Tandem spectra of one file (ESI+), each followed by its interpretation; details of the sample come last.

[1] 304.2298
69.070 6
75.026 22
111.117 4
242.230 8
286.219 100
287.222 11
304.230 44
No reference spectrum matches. Formula candidates: C16H34NO2S+ (80% of fragment height). Neutral losses: H2O to 286.219. Fragments with one fitting formula: 69.070 C5H9+. RT 11.6 min.

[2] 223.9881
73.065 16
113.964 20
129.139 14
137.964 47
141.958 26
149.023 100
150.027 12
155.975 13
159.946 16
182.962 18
Likely inorganic or metal-containing ion. RT 11.5 min.

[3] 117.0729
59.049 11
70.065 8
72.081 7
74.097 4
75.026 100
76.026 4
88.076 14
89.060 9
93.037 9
Likely formula C6H12S ([M+H]+, ion C6H13S+). A better scan would help confirm this. RT 11.7 min.
Peaks: 75.026 C3H7S+ loss of C3H6

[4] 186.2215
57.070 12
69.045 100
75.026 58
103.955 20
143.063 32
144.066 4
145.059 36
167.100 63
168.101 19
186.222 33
Composition C12H28N+; not identified further. May be an in-source fragment. Much of the strong signal is not assigned to this ion. RT 11.5 min.

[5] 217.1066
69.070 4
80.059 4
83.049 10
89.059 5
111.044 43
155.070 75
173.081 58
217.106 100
Tentatively Lactone G (AA-DEG), O=C1CCCCC(=O)OCCOCCO1 or a related isomer (C10H16O5, [M+H]+). RT 11.7 min.
Structure candidates, most likely first: 0.47 Lactone G (AA-DEG), O=C1CCCCC(=O)OCCOCCO1 as [M+H]+ | 0.07 bis(2-hydroxyethyl) hexanedioate, O=C(CCCCC(=O)OCCO)OCCO as [M+H-H2O]+ | 0.06 6-[2-(2-hydroxyethoxy)ethoxy]-6-oxohexanoic acid, O=C(O)CCCCC(=O)OCCOCCO as [M+H-H2O]+ | 0.40 other
Peaks: 69.070 C5H9+ loss of C5H8O5 | 83.049 C5H7O+ loss of C5H10O4 | 89.059 C4H9O2+ loss of C6H8O3 | 111.044 C6H7O2+ loss of C4H10O3 | 155.070 C8H11O3+ loss of C2H6O2 | 173.081 C8H13O4+ loss of C2H4O | 217.106 C10H17O5+ precursor

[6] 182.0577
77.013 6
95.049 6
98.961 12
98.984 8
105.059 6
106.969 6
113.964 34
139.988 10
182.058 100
Likely inorganic or metal-containing ion. RT 11.7 min.

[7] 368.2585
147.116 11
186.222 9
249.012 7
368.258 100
Likely formula C24H33NO2 ([M+H]+, ion C24H34NO2+). RT 11.7 min.
Structure candidates for C24H33NO2 [M+H]+, most likely first: 0.07 COc1ccccc1C1CCN(Cc2ccc(C(C)(C)C)cc2)CC1OC | 0.03 CCCC(C)N(Cc1ccc(C(C)(C)C)cc1)C(=O)c1cccc(OC)c1 | 0.90 other
Peaks: 147.116 C11H15+ | 186.222 C12H28N+ loss of C12H6O2 | 368.258 C24H34NO2+ precursor

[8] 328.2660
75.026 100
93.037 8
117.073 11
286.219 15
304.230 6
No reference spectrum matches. Formula candidates: C19H38NOS+ (70% of fragment height). Neutral losses: C3H6 to 286.219. RT 11.6 min.

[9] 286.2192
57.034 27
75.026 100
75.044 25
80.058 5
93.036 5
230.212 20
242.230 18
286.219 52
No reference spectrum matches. Formula candidates: C16H32NOS+ (52% of fragment height). The first would be C16H31NOS as [M+H]+. Assuming C16H32NOS+: fragments: 93.036 C3H9OS+, 75.026 C3H7S+, 57.034 C3H5O+. RT 11.6 min.

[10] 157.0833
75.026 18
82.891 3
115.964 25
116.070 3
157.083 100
Tentative composition C6H14NaO3+. Another ion of the same compound would help confirm this. RT 11.5 min.

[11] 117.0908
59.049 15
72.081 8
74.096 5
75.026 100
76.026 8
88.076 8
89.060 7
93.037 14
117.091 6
Composition C6H13O2+; not identified further. May be an in-source fragment. Much of the strong signal is not assigned to this ion. RT 11.7 min.

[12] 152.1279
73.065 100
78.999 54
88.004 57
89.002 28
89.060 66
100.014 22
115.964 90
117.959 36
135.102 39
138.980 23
Tentatively 2-(2-Ethoxyethoxy)ethanol, CCOCCOCCO (C6H14O3, [M+NH4]+). Much of the strong signal is not assigned to this ion. RT 11.7 min.

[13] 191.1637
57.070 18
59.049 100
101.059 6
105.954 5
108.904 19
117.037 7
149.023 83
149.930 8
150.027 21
Likely formula C10H22O3 ([M+H]+, ion C10H23O3+). Much of the strong signal is not assigned to this ion. RT 11.5 min.

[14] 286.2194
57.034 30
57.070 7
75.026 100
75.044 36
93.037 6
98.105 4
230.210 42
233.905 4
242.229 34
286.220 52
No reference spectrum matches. No formula scored well. Neutral losses: CO2 to 242.229. Fragments with one fitting formula: 75.044 C3H7O2+, 57.070 C4H9+, 57.034 C3H5O+. RT 11.4 min.

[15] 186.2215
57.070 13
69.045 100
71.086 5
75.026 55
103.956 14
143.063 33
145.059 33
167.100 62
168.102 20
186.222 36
Tentative composition C12H28N+. May be an in-source fragment. Much of the strong signal is not assigned to this ion. RT 11.6 min.

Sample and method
Organisms in the study include: Aspergillaceae sp., Meruliaceae sp.
Mass spectrometer: Q Exactive Plus
Material: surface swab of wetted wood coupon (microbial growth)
Extract: ethanol swab extract
Method: reverse phase LC-MS/MS, Q Exactive Plus
Project: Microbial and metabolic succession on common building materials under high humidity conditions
